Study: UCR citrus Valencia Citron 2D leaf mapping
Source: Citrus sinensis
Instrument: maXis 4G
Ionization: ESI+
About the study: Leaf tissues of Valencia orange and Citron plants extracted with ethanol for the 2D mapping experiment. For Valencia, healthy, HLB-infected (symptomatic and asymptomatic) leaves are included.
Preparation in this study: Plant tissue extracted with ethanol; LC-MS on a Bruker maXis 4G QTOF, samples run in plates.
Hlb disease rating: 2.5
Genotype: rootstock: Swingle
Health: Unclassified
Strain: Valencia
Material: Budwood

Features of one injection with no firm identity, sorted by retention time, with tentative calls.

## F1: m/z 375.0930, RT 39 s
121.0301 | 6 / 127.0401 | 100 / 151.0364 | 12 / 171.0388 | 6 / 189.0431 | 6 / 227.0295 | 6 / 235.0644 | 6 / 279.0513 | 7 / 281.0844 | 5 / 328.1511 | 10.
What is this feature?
Ion formula probably C15H19O11+. A better scan would help confirm this.
Peak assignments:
  127.0401 C6H7O3+
  279.0513 C13H11O7+

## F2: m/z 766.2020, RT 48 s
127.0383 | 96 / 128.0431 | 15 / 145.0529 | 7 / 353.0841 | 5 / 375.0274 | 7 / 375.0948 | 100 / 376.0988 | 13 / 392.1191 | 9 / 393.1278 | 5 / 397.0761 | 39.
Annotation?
Likely formula C15H18O11 ([2M+NH4]+, ion C30H40NO22+). This ion alone may not settle the call.
Peak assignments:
  127.0383 C6H7O3+
  392.1191 C15H22NO11+
  397.0761 C17H17O11+

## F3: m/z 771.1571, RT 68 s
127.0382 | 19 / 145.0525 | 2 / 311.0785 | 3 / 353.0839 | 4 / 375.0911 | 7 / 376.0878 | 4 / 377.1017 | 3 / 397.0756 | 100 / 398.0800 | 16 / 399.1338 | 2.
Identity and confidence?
Ion formula probably C30H36NaO22+.
Peak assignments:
  127.0382 C6H7O3+
